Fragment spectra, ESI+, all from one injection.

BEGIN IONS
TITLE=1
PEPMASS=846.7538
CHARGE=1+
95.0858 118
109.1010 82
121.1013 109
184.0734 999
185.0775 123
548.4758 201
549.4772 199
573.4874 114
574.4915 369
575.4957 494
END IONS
Low-mass fragments fit 121.1013 C9H13+, 109.1010 C8H13+, 95.0858 C7H11+. Formula: undetermined. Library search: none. tR 4103 s.

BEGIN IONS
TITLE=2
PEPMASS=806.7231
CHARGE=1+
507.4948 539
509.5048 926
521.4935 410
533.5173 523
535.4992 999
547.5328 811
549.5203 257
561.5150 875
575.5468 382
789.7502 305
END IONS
Ion formula probably C50H96NO6+. Estimated probability 0.80. tR 4131 s.
Peaks:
  521.4935 = C34H65O3+
  561.5150 = C36H67NO3+•

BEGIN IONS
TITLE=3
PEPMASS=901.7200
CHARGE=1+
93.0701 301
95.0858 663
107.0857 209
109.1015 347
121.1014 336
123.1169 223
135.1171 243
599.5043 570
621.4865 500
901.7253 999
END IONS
Ion formula probably C57H98NaO6+. tR 4139 s.
Peaks:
  93.0701 = C7H9+
  95.0858 = C7H11+
  107.0857 = C8H11+
  109.1015 = C8H13+
  121.1014 = C9H13+
  123.1169 = C9H15+
  135.1171 = C10H15+
  901.7253 = precursor

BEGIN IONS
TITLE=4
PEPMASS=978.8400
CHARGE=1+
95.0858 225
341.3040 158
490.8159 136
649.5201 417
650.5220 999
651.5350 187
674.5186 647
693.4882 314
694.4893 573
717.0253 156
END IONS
Ion formula probably C63H110NO6+. The selected precursor is its M+2 isotope peak. tR 4191 s.

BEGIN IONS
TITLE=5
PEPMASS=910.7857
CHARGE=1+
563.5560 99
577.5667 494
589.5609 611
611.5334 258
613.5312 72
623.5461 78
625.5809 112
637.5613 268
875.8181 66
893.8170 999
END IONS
Ion formula probably C58H104NO6+. tR 4186 s.

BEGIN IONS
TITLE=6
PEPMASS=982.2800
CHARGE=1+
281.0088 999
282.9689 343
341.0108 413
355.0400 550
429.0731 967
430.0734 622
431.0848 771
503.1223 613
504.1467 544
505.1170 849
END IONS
Likely siloxane background ion. A better scan would help confirm this. Estimated probability 0.93. tR 4011 s.

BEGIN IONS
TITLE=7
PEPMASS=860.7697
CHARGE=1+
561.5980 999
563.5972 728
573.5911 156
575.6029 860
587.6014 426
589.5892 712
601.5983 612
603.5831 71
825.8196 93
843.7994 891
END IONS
Ion formula probably C54H102NO6+. tR 4185 s.

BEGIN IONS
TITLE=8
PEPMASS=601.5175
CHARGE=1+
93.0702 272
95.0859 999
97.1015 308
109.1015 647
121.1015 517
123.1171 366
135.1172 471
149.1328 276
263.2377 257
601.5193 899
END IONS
Ion C39H69O4+, likely [M+H-H2O]+ of C39H70O5; structure open. Estimated probability 0.84. tR 4176 s.
Peaks:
  93.0702 = C7H9+
  95.0859 = C7H11+
  97.1015 = C7H13+
  109.1015 = C8H13+
  121.1015 = C9H13+
  123.1171 = C9H15+
  135.1172 = C10H15+
  149.1328 = C11H17+
  263.2377 = C18H31O+
  601.5193 = precursor

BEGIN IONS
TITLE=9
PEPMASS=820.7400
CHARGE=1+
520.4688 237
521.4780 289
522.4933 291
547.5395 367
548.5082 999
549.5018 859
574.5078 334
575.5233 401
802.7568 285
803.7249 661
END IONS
Ion formula probably C51H98NO6+. tR 4097 s.

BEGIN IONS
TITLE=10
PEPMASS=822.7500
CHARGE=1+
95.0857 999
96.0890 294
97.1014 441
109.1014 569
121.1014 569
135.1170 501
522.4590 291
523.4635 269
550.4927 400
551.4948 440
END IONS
Ion formula probably C51H98NO6+. tR 4149 s.

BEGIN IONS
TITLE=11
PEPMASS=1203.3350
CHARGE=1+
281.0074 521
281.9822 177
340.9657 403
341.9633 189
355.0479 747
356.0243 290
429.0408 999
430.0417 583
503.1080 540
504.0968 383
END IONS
Likely siloxane background ion. A better scan would help confirm this. Estimated probability 0.93. tR 4146 s.

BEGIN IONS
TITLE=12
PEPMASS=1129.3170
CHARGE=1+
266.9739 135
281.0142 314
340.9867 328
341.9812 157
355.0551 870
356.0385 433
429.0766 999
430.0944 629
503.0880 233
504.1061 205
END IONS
Likely siloxane background ion. A better scan would help confirm this. Estimated probability 0.93. tR 4108 s.

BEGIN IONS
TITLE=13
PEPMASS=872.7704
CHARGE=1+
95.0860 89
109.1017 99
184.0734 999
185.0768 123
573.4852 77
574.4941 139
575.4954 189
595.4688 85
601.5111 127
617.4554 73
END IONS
Low-mass fragments fit 109.1017 C8H13+, 95.0860 C7H11+. Formula: undetermined. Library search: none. tR 4110 s.

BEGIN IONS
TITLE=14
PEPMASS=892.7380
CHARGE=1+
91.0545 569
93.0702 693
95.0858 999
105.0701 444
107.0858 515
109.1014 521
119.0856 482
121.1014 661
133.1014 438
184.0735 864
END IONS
Low-mass fragments fit 133.1014 C10H13+, 121.1014 C9H13+, 119.0856 C9H11+, 109.1014 C8H13+, 107.0858 C8H11+, 105.0701 C8H9+, 95.0858 C7H11+, 93.0702 C7H9+, 91.0545 C7H7+. Often a marker: 91.0545 (benzyl or tropylium); isomers are possible. Formula: undetermined. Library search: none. tR 4062 s.

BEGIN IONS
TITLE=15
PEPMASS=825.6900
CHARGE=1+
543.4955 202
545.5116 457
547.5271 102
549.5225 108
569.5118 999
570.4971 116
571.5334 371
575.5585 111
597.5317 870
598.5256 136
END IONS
Ion formula probably C51H94NaO6+. A better scan would help confirm this. tR 4164 s.

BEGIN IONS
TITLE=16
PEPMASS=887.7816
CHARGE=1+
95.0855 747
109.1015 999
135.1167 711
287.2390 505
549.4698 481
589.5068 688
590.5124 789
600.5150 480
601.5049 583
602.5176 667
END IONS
Ion formula probably C55H103N2O6+. Another ion of the same compound would help confirm this. tR 4159 s.

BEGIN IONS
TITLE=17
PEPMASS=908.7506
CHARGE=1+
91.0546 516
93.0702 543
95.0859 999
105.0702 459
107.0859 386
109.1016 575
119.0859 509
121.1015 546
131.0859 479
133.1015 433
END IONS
Low-mass fragments fit 133.1015 C10H13+, 131.0859 C10H11+, 121.1015 C9H13+, 119.0859 C9H11+, 109.1016 C8H13+, 107.0859 C8H11+, 105.0702 C8H9+, 95.0859 C7H11+, 93.0702 C7H9+, 91.0546 C7H7+. Often a marker: 91.0546 (benzyl or tropylium); isomers are possible. Formula: undetermined. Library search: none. tR 4135 s.

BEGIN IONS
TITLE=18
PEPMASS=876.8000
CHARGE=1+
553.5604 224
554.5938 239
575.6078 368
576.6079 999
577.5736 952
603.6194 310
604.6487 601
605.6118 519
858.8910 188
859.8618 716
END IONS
Ion formula probably C55H106NO6+. tR 4201 s.

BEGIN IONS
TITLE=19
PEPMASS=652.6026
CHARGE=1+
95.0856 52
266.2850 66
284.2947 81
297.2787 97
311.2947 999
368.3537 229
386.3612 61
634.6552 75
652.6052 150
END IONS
Ion formula probably C44H78NO2+. Estimated probability 0.66. tR 4046 s.
Peaks:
  95.0856 = C7H11+
  266.2850 = C18H36N+
  284.2947 = C18H38NO+
  297.2787 = C19H37O2+
  311.2947 = C20H39O2+
  368.3537 = C23H46NO2+
  652.6052 = precursor

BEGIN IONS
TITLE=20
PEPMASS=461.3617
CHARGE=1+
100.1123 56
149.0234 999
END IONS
Ion C29H49O4+, likely [M+H]+ of C29H48O4; structure open. Likely class: Benzene and substituted derivatives. Estimated probability 0.91. tR 4199 s.
Candidates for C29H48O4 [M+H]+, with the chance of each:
  1-O-decyl 2-O-undecyl benzene-1,2-dicarboxylate, CCCCCCCCCCCOC(=O)c1ccccc1C(=O)OCCCCCCCCCC: 16%
  2-henicosoxycarbonylbenzoic acid, CCCCCCCCCCCCCCCCCCCCCOC(=O)c1ccccc1C(=O)O: 10%
  2-O-heptan-2-yl 1-O-tetradecyl benzene-1,2-dicarboxylate, CCCCCCCCCCCCCCOC(=O)c1ccccc1C(=O)OC(C)CCCCC: 3%
  something else: 71%
Peaks:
  149.0234 = C8H5O3+

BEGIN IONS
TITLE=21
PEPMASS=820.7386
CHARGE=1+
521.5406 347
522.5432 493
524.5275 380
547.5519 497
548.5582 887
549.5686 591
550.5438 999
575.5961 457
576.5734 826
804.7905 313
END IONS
Ion formula probably C51H98NO6+. A better scan would help confirm this. tR 4156 s.

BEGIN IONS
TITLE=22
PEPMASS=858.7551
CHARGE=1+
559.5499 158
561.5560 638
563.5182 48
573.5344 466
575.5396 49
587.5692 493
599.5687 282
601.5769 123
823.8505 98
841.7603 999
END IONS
Composition C54H100NO6+; not identified further. A better scan would help confirm this. tR 4141 s.

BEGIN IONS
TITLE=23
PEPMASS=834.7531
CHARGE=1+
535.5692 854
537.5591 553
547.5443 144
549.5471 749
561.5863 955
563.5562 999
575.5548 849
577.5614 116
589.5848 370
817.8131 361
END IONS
Ion formula probably C52H100NO6+. Estimated probability 0.76. tR 4182 s.
Peaks:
  537.5591 = C36H73O2+
  547.5443 = C37H71O2+

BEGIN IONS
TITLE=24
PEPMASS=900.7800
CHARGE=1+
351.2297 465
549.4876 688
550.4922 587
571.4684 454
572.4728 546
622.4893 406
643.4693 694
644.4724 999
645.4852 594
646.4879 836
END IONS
Formula: undetermined. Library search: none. tR 4139 s.

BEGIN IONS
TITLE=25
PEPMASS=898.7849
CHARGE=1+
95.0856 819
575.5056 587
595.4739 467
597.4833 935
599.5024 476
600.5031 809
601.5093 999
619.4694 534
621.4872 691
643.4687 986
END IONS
Composition C57H104NO6+; not identified further. tR 4120 s.

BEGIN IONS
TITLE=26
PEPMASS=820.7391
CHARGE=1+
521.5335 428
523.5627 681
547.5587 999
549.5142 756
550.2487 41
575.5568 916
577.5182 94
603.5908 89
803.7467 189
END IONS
Ion formula probably C51H98NO6+. tR 4159 s.

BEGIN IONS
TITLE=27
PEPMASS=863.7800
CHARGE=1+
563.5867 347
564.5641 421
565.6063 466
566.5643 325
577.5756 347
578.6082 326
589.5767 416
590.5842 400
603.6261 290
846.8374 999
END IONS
Ion formula probably C53H103N2O6+. Another ion of the same compound would help confirm this. tR 4198 s.

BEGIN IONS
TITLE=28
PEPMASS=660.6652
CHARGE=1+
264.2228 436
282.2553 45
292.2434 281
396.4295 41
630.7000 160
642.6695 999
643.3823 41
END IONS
Composition C44H86NO2+; not identified further. A better scan would help confirm this. Much of the strong signal is not assigned to this ion. tR 3998 s.

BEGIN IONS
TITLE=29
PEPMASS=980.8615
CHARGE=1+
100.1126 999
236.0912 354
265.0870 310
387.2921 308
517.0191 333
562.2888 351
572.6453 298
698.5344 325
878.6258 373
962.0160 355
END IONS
Ion formula probably C63H114NO6+. A better scan would help confirm this. tR 4176 s.

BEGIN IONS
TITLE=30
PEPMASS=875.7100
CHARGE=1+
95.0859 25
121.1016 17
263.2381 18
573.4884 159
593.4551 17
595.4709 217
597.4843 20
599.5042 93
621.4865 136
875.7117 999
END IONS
Ion formula probably C55H96NaO6+. tR 4125 s.
Peaks:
  95.0859 = C7H11+
  121.1016 = C9H13+
  263.2381 = C18H31O+
  597.4843 = C37H66NaO4+
  875.7117 = precursor

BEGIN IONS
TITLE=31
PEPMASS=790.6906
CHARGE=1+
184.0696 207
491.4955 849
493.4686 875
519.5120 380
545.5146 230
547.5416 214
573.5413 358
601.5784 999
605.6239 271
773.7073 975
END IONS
Ion formula probably C49H92NO6+. tR 4041 s.

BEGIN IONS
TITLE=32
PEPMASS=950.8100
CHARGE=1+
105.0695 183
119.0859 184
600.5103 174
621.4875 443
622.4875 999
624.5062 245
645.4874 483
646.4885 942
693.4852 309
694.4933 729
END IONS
Composition C59H109NNaO6+; not identified further. Another ion of the same compound would help confirm this. tR 4140 s.

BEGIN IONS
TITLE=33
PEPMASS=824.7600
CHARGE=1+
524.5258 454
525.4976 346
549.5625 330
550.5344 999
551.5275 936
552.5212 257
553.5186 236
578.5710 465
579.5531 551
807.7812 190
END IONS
Ion formula probably C51H100NO6+. The selected precursor is its M+2 isotope peak. Estimated probability 0.64. tR 4197 s.

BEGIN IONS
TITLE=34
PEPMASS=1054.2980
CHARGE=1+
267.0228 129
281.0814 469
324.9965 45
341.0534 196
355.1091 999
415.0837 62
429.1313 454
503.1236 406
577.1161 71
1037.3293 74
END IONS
Likely siloxane background ion. A better scan would help confirm this. Estimated probability 0.93. tR 4065 s.

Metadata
Species: Mus musculus
Acquired on: LTQ Orbitrap Velos
Method: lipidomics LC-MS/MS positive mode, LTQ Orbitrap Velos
Material: lung
Time: 4 days
Dataset: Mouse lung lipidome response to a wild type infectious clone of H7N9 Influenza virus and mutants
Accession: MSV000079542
